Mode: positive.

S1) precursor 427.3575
strong (>30%): 165.0910 [C10H13O2+] 427.3561 [C29H47O2+ (precursor)]
medium (5-30%): 81.0684 83.0840 97.1029 109.0988 120.0817 149.0950 [C10H13O+] 166.0905 177.0912 [C11H13O2+] 191.1031 205.1208 219.1378 [C14H19O2+] 399.3326
Result: Likely formula C29H46O2 ([M+H]+, ion C29H47O2+). A better scan would help confirm this. RT 361 s.
Structure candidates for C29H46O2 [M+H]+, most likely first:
- CC(C)=CCCC(C)=CCCC(C)CCCC1(C)CCc2c(C)c(O)c(C)c(C)c2O1, p=0.35
- C=CC(C(C)CCC=C(C)CCCC(C)C)C1(C)CCc2c(C)c(O)c(C)c(C)c2O1, p=0.07
- Cc1c(C)c2c(c(C)c1O)CCC(C)(CCCC(C)CC=CC(C)C=CCC(C)C)O2, p=0.07
- something else, p=0.51

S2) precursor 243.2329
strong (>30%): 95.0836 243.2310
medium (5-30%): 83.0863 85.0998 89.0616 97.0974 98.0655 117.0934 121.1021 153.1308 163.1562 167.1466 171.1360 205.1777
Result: Ion formula probably C15H31O2+. A better scan would help confirm this. RT 362 s.

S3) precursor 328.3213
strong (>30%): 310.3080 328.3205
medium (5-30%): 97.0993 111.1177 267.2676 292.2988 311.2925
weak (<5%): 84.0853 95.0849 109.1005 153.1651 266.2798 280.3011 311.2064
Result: Composition C20H42NO2+; not identified further. RT 366 s.

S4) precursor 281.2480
strong (>30%): 81.0687 83.0844 95.0851 [C7H11+ loss of C11H22O2] 97.1017 [C7H13+ loss of C11H20O2] 107.0854 [C8H11+ loss of C10H22O2] 121.1032 125.1358 165.1284 245.2260 [C18H29+ loss of 2 H2O] 263.2372 [C18H31O+ loss of H2O]
medium (5-30%): 96.0872 109.1003 [C8H13+ loss of C10H20O2] 111.1172 [C8H15+ loss of C10H18O2] 175.1467
Result: Composition C18H33O2+; not identified further. A better scan would help confirm this. RT 367 s.

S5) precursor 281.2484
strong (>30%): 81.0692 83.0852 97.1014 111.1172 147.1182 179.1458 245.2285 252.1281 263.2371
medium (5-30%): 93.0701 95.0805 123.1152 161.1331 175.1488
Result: Composition C18H33O2+; not identified further. A better scan would help confirm this. RT 367 s.

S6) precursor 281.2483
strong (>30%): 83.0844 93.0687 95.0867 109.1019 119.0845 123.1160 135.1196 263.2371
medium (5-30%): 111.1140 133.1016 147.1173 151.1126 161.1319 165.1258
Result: Composition C18H33O2+; not identified further. RT 368 s.

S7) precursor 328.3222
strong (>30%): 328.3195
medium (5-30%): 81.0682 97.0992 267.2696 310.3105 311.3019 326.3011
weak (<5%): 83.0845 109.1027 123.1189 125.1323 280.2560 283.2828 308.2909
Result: Composition C20H42NO2+; not identified further. RT 369 s.

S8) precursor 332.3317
strong (>30%): 91.0534 [C7H7+] 332.3316 [C23H42N+ (precursor)]
medium (5-30%): 240.2693 [C16H34N+ loss of C7H8]
weak (<5%): 83.0849 92.0582 111.1180 129.0918 136.1132 169.0262 227.2048 241.2749 258.1346 275.2820 312.3221
Result: [M]+ of C23H42N; probably Benzyl-dimethyl-tetradecylammonium, CCCCCCCCCCCCCC[N+](C)(C)Cc1ccccc1 or a near isomer. A better scan would help confirm this. RT 385 s.
Structure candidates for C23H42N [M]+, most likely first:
- Benzyl-dimethyl-tetradecylammonium, CCCCCCCCCCCCCC[N+](C)(C)Cc1ccccc1, p=0.87
- something else, p=0.13

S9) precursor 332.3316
strong (>30%): 332.3317 [C23H42N+ (precursor)]
medium (5-30%): 91.0539 [C7H7+] 240.2697
weak (<5%): 92.0579 97.0281 101.0431 122.0812 173.0990 227.2005 241.2706 263.7896 272.2041 282.3093
Result: [M]+ of C23H42N; probably Benzyl-dimethyl-tetradecylammonium, CCCCCCCCCCCCCC[N+](C)(C)Cc1ccccc1 or a near isomer. Likely class: Benzene and substituted derivatives. A better scan would help confirm this. RT 385 s.
Structure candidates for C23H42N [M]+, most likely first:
- Benzyl-dimethyl-tetradecylammonium, CCCCCCCCCCCCCC[N+](C)(C)Cc1ccccc1, p=0.87
- something else, p=0.13

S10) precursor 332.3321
strong (>30%): 91.0536 [C7H7+] 332.3310 [C23H42N+ (precursor)]
medium (5-30%): 240.2697
weak (<5%): 92.0578 108.0322 132.0901 199.1697 201.8408 207.1236 234.1826 241.2709 255.2343 295.2509 305.2937
Result: [M]+ of C23H42N; probably Benzyl-dimethyl-tetradecylammonium, CCCCCCCCCCCCCC[N+](C)(C)Cc1ccccc1 or a near isomer. Likely class: Benzene and substituted derivatives. A better scan would help confirm this. RT 386 s.
Structure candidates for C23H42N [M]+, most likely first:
- Benzyl-dimethyl-tetradecylammonium, CCCCCCCCCCCCCC[N+](C)(C)Cc1ccccc1, p=0.83
- something else, p=0.17

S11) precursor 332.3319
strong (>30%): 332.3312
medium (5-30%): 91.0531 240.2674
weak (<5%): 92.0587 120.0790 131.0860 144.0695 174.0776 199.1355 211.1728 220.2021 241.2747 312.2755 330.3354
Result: Composition C23H42N+; not identified further. A better scan would help confirm this. RT 389 s.

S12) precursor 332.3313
strong (>30%): 91.0538 [C7H7+] 332.3310 [C23H42N+ (precursor)]
medium (5-30%): 240.2702
weak (<5%): 92.0576 103.0396 109.0645 123.1186 227.2039 241.2765 255.2131 277.2140 312.3144 330.3000 330.3328
Result: [M]+ of C23H42N; probably Benzyl-dimethyl-tetradecylammonium, CCCCCCCCCCCCCC[N+](C)(C)Cc1ccccc1 or a near isomer. Likely class: Benzene and substituted derivatives. A better scan would help confirm this. RT 390 s.
Structure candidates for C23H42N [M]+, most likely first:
- Benzyl-dimethyl-tetradecylammonium, CCCCCCCCCCCCCC[N+](C)(C)Cc1ccccc1, p=0.90
- something else, p=0.10

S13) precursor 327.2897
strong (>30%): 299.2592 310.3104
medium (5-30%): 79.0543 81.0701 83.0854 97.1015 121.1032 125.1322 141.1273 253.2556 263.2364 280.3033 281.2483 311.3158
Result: Composition C20H39O3+; not identified further. A better scan would help confirm this. Some main peaks are unassigned, so the spectrum may be mixed. RT 393 s.

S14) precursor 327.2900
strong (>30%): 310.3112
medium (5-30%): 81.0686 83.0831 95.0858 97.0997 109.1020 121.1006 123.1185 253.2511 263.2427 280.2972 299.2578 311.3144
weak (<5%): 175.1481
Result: Composition C20H39O3+; not identified further. A better scan would help confirm this. Some main peaks are unassigned, so the spectrum may be mixed. RT 394 s.

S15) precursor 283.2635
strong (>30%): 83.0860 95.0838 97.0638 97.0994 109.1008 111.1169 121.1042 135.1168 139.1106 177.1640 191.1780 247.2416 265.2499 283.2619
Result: Composition C18H35O2+; not identified further. A better scan would help confirm this. RT 398 s.

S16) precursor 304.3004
strong (>30%): 304.3002 [C21H38N+ (precursor)]
medium (5-30%): 80.0485 [C5H6N+]
weak (<5%): 81.0524 81.0691 85.0991 94.0742 183.2347
Result: [M]+ of C21H38N; probably Cetylpyridinium, CCCCCCCCCCCCCCCC[n+]1ccccc1 or a near isomer. Likely class: Pyridines and derivatives. A better scan would help confirm this. RT 399 s.
Structure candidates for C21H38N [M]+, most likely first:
- Cetylpyridinium, CCCCCCCCCCCCCCCC[n+]1ccccc1, p=0.84
- something else, p=0.16

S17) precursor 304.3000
strong (>30%): 304.3003 [C21H38N+ (precursor)]
medium (5-30%): 80.0486 [C5H6N+]
weak (<5%): 81.0495 85.1009 [C6H13+] 91.0541 [C7H7+] 93.0577 93.0690 121.0770
Result: [M]+ of C21H38N; probably Cetylpyridinium, CCCCCCCCCCCCCCCC[n+]1ccccc1 or a near isomer. Likely class: Pyridines and derivatives. A better scan would help confirm this. RT 399 s.
Structure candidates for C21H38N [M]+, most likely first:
- Cetylpyridinium, CCCCCCCCCCCCCCCC[n+]1ccccc1, p=0.84
- something else, p=0.16

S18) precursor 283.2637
strong (>30%): 79.0542 [C6H7+] 81.0693 [C6H9+] 83.0854 [C6H11+] 85.0994 93.0694 [C7H9+ loss of C11H26O2] 95.0845 [C7H11+ loss of C11H24O2] 97.1006 [C7H13+ loss of C11H22O2] 99.1150 107.0872 121.1010 [C9H13+ loss of C9H22O2] 125.0959 [C8H13O+ loss of C10H22O] 135.1159 [C10H15+ loss of C8H20O2] 139.1094 149.1322 [C11H17+ loss of C7H18O2]
Result: Likely formula C18H34O2 ([M+H]+, ion C18H35O2+). Likely class: Fatty Acyls. RT 400 s.

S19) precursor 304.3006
strong (>30%): 304.3005 [C21H38N+ (precursor)]
medium (5-30%): 80.0489 [C5H6N+]
weak (<5%): 81.0496 81.0702 85.0999
Result: [M]+ of C21H38N; probably Cetylpyridinium, CCCCCCCCCCCCCCCC[n+]1ccccc1 or a near isomer. Likely class: Pyridines and derivatives. RT 401 s.
Structure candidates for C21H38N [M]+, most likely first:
- Cetylpyridinium, CCCCCCCCCCCCCCCC[n+]1ccccc1, p=0.48
- something else, p=0.52

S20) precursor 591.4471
strong (>30%): 171.1384 [C10H19O2+] 227.2012 [C14H27O2+]
medium (5-30%): 172.1415 199.1701 [C12H23O2+] 228.2043 311.2964
weak (<5%): 85.0998 95.0841 127.1108 229.2066 312.3007
Result: [M+H]+ of C32H62O9; probably CCCCCCCCCCCC(=O)OCCOCCOCCOCCOCCOCCOC(=O)CCCCCCC or a near isomer. RT 404 s.
Structure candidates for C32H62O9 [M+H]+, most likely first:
- CCCCCCCCCCCC(=O)OCCOCCOCCOCCOCCOCCOC(=O)CCCCCCC, p=0.73
- CCCCCCCCCCCC(=O)OCCOCCOCCOCCOCCOCCOC(=O)C(CC)CCCC, p=0.03
- something else, p=0.24

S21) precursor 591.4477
strong (>30%): 171.1383 [C10H19O2+] 227.2010 [C14H27O2+]
medium (5-30%): 172.1415 228.2042 311.2956 [C20H39O2+]
weak (<5%): 199.1695 279.2307 312.2975
Result: [M+H]+ of C32H62O9; probably CCCCCCCCCCCC(=O)OCCOCCOCCOCCOCCOCCOC(=O)CCCCCCC or a near isomer. RT 405 s.
Structure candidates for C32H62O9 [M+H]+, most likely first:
- CCCCCCCCCCCC(=O)OCCOCCOCCOCCOCCOCCOC(=O)CCCCCCC, p=0.73
- CCCCCCCCCCCC(=O)OCCOCCOCCOCCOCCOCCOC(=O)C(CC)CCCC, p=0.03
- something else, p=0.24

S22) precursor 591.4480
strong (>30%): 171.1385 [C10H19O2+] 227.2012 [C14H27O2+]
medium (5-30%): 172.1416 228.2038 311.2959
weak (<5%): 81.0700 107.0848 109.1015 [C8H13+] 127.1117 135.1178 199.1684 [C12H23O2+] 229.2054 312.2930 557.4538
Result: [M+H]+ of C32H62O9; probably CCCCCCCCCCCC(=O)OCCOCCOCCOCCOCCOCCOC(=O)CCCCCCC or a near isomer. RT 406 s.
Structure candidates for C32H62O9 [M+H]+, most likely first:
- CCCCCCCCCCCC(=O)OCCOCCOCCOCCOCCOCCOC(=O)CCCCCCC, p=0.72
- CCCCCCCCCCCC(=O)OCCOCCOCCOCCOCCOCCOC(=O)C(CC)CCCC, p=0.03
- something else, p=0.25

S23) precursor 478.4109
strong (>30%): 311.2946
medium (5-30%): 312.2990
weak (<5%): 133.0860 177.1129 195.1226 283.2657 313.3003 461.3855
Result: Composition C26H56NO6+; not identified further. Some main peaks are unassigned, so the spectrum may be mixed. RT 408 s.

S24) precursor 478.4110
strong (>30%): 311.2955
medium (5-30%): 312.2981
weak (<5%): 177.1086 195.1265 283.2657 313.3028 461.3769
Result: Composition C26H56NO6+; not identified further. Some main peaks are unassigned, so the spectrum may be mixed. RT 409 s.

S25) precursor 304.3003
strong (>30%): 304.3005 [C21H38N+ (precursor)]
medium (5-30%): 80.0485 [C5H6N+]
weak (<5%): 109.1028 123.0930 255.7216 281.9134 285.2216
Result: [M]+ of C21H38N; probably Cetylpyridinium, CCCCCCCCCCCCCCCC[n+]1ccccc1 or a near isomer. Likely class: Pyridines and derivatives. A better scan would help confirm this. RT 431 s.
Structure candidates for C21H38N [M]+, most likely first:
- Cetylpyridinium, CCCCCCCCCCCCCCCC[n+]1ccccc1, p=0.89
- something else, p=0.11

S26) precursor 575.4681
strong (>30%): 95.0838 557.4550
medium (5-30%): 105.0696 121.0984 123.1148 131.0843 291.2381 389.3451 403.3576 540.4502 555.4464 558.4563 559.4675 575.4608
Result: Ion formula probably C36H63O5+. RT 431 s.

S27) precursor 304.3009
strong (>30%): 304.2994 [C21H38N+ (precursor)]
medium (5-30%): 80.0491 [C5H6N+]
weak (<5%): 81.0524 85.1010 [C6H13+] 161.1074 257.2391 286.0453 293.0650
Result: Ion formula probably C21H38N+. A better scan would help confirm this. RT 432 s.

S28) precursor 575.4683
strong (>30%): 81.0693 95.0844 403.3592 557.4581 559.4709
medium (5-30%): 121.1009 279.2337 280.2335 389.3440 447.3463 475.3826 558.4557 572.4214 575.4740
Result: Ion formula probably C36H63O5+. RT 432 s.

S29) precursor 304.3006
strong (>30%): 304.3011 [C21H38N+ (precursor)]
medium (5-30%): 80.0484 [C5H6N+] 81.0511
weak (<5%): 145.0662 202.0712 209.1380 211.1481 302.0518
Result: Ion formula probably C21H38N+. Likely class: Pyridines and derivatives. RT 433 s.

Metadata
Organism or sample type: Homo sapiens
Instrument: maXis
Study design: Fecal swab extracts from American Gut participants were profiled by untargeted LC-MS/MS. The design compares people who eat more than 30 types of plants per week with those who eat fewer than 10.
Material: feces (swab extract)
Extract: 90% ethanol-water
Dataset: AMG Veg 500 09222016
